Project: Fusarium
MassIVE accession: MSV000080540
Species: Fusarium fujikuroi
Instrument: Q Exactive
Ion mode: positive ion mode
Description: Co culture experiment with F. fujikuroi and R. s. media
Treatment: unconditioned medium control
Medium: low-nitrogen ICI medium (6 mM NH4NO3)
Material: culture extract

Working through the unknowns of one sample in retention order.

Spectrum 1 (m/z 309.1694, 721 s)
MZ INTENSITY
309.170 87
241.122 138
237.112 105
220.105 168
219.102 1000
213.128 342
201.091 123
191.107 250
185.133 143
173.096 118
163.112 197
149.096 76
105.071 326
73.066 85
Ion C17H25O5+, likely [M+H]+ of C17H24O5; structure open. Confidence 0.77.
Peak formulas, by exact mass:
- m/z 309.170 C17H25O5+ (precursor)
- m/z 241.122 C16H17O2+ (loss of CH8O3)
- m/z 237.112 C13H17O4+ (loss of C4H8O)
- m/z 219.102 C13H15O3+ (loss of C4H10O2)
- m/z 213.128 C15H17O+ (loss of C2H8O4)
- m/z 191.107 C12H15O2+
- m/z 185.133 C14H17+
- m/z 173.096 C12H13O+
- m/z 163.112 C11H15O+
- m/z 149.096 C10H13O+
- m/z 105.071 C8H9+
- m/z 73.066 C4H9O+

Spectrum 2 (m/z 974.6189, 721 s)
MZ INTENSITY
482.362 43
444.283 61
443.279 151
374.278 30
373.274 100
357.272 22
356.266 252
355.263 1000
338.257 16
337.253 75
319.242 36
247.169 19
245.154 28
Best ion formula, uncertain: C54H88NO14+. This ion alone may not settle the call. Confidence 0.73.
Peak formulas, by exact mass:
- m/z 443.279 C27H39O5+
- m/z 373.274 C24H37O3+
- m/z 355.263 C24H35O2+
- m/z 337.253 C24H33O+

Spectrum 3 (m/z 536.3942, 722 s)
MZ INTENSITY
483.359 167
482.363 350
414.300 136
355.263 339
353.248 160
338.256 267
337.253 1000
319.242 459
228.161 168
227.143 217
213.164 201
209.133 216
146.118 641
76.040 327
The ion is C31H54NO6+. Class: Steroids and steroid derivatives. Confidence 0.94.
Peak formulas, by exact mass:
- m/z 483.359 C27H49NO6+•
- m/z 482.363 C31H48NO3+ (loss of 3 H2O)
- m/z 228.161 C12H22NO3+
- m/z 227.143 C16H19O+
- m/z 213.164 C16H21+
- m/z 209.133 C16H17+
- m/z 146.118 C7H16NO2+
- m/z 76.040 C2H6NO2+

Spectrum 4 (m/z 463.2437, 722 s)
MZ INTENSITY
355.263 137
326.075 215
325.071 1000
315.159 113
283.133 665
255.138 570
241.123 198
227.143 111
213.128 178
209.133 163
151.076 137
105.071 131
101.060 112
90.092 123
Best ion formula, uncertain: C24H35N2O7+. Confidence 0.56.
Peak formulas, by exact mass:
- m/z 315.159 C19H23O4+
- m/z 283.133 C18H19O3+
- m/z 255.138 C17H19O2+
- m/z 241.123 C16H17O2+
- m/z 227.143 C16H19O+
- m/z 213.128 C15H17O+
- m/z 209.133 C16H17+
- m/z 151.076 C9H11O2+
- m/z 105.071 C8H9+
- m/z 101.060 C5H9O2+
- m/z 90.092 C4H12NO+

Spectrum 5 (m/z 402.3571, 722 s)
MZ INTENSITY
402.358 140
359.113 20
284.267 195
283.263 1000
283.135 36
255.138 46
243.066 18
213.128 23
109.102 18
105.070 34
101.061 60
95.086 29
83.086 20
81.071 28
Tentatively 2-hexadecanoyloxyethyl-bis(2-hydroxyethyl)-methylazanium, CCCCCCCCCCCCCCCC(=O)OCC[N+](C)(CCO)CCO or a related isomer (C23H48NO4, [M]+). Confidence 0.67.
Peak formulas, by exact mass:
- m/z 402.358 C23H48NO4+ (precursor)
- m/z 283.263 C18H35O2+
- m/z 101.061 C5H9O2+
Chance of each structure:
- 2-hexadecanoyloxyethyl-bis(2-hydroxyethyl)-methylazanium, CCCCCCCCCCCCCCCC(=O)OCC[N+](C)(CCO)CCO as [M]+ (67%)
- 2-[2-[2-(methylamino)ethoxy]ethoxy]ethyl hexadecanoate, CCCCCCCCCCCCCCCC(=O)OCCOCCOCCNC as [M+H]+ (5%)
- something else (28%)

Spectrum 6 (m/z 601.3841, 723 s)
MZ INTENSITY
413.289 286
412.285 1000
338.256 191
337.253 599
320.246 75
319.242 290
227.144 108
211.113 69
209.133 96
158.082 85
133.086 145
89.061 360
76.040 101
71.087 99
Fragments with one fitting formula: 89.061 C4H9O2+, 76.040 C2H6NO2+, 71.087 C5H11+. Possible markers: 89.061 (polyethylene glycol unit). Formula candidates: C34H53N2O7+, score 0.19.

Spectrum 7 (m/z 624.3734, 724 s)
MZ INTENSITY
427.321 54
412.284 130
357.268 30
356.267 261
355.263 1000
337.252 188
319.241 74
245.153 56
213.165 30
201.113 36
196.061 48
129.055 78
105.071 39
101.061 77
Best ion formula, uncertain: C33H54NO10+. Confidence 0.54.
Peak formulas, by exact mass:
- m/z 427.321 C28H43O3+
- m/z 412.284 C26H38NO3+
- m/z 355.263 C24H35O2+
- m/z 337.252 C24H33O+
- m/z 319.241 C24H31+
- m/z 245.153 C16H21O2+
- m/z 196.061 C9H10NO4+
- m/z 129.055 C6H9O3+
- m/z 101.061 C5H9O2+

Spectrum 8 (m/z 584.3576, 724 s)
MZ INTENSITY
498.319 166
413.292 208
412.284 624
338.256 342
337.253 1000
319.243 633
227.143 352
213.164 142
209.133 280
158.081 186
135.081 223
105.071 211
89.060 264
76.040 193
Formula candidates: C34H50NO7+, score 0.61; C27H55NO10P+, score 0.10. Under C34H50NO7+: assigned ions: 413.292 C23H41O6+, 412.284 C26H38NO3+, 337.253 C24H33O+, 319.243 C24H31+, 227.143 C16H19O+, 213.164 C16H21+, 209.133 C16H17+, 158.081 C7H12NO3+, 135.081 C9H11O+, 105.071 C8H9+, 76.040 C2H6NO2+.

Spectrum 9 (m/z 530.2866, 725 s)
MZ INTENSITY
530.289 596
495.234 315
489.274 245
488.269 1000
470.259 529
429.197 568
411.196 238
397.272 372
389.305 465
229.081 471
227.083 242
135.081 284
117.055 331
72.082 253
Best ion formula, uncertain: C28H45KNO6+. This ion alone may not settle the call.

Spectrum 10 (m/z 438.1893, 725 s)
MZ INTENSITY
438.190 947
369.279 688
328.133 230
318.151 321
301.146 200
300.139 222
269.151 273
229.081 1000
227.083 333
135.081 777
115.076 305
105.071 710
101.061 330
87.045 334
Ion C25H28NO6+, likely [M+H]+ of C25H27NO6; structure open. A better scan would help confirm this. Confidence 0.71.
Peak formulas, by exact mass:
- m/z 438.190 C25H28NO6+ (precursor)
- m/z 328.133 C22H18NO2+
- m/z 318.151 C21H20NO2+
- m/z 301.146 C18H21O4+
- m/z 300.139 C21H18NO+
- m/z 135.081 C9H11O+
- m/z 115.076 C6H11O2+
- m/z 105.071 C8H9+
- m/z 101.061 C5H9O2+
- m/z 87.045 C4H7O2+

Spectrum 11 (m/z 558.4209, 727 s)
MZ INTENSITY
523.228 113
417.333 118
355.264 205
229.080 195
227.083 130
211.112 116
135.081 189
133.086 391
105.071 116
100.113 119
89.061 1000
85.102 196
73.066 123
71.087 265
Tentatively CCCCCCCCCOCCOCCOCCOCCOCCOCCOCCOCCOCCO or a related isomer (C27H56O10, [M+NH4]+). Class: Organooxygen compounds. Confidence 0.51.
Peak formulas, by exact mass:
- m/z 211.112 C15H15O+
- m/z 135.081 C9H11O+
- m/z 133.086 C6H13O3+
- m/z 105.071 C8H9+
- m/z 89.061 C4H9O2+
- m/z 85.102 C6H13+
- m/z 73.066 C4H9O+
- m/z 71.087 C5H11+
Chance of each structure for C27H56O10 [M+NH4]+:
- CCCCCCCCCOCCOCCOCCOCCOCCOCCOCCOCCOCCO (36%)
- something else (64%)

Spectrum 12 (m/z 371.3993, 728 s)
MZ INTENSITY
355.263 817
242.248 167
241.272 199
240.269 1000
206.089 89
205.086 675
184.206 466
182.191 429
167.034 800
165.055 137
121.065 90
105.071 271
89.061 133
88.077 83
Best ion formula, uncertain: C23H51N2O+. A better scan would help confirm this.

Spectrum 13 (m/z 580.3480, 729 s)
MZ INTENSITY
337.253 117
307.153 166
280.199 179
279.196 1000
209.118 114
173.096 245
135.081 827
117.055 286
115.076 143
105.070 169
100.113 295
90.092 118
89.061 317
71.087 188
Fragments with one fitting formula: 117.055 C5H9O3+, 115.076 C6H11O2+, 105.070 C8H9+, 100.113 C6H14N+, 90.092 C4H12NO+, 89.061 C4H9O2+, 71.087 C5H11+. Possible markers: 89.061 (polyethylene glycol unit).

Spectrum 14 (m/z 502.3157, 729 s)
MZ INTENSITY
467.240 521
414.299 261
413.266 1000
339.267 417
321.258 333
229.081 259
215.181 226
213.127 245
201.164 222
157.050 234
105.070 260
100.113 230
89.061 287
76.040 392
Best ion formula, uncertain: C29H44NO6+. This ion alone may not settle the call. Confidence 0.85.
Peak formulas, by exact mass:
- m/z 321.258 C24H33+
- m/z 215.181 C16H23+
- m/z 213.127 C15H17O+
- m/z 201.164 C15H21+
- m/z 157.050 C7H9O4+
- m/z 105.070 C8H9+
- m/z 100.113 C6H14N+
- m/z 76.040 C2H6NO2+

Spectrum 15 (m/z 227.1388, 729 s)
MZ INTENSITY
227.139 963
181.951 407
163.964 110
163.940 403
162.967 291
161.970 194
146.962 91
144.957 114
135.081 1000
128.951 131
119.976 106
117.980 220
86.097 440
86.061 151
Ion C11H19N2O3+, likely [M+H]+ of C11H18N2O3; structure open.
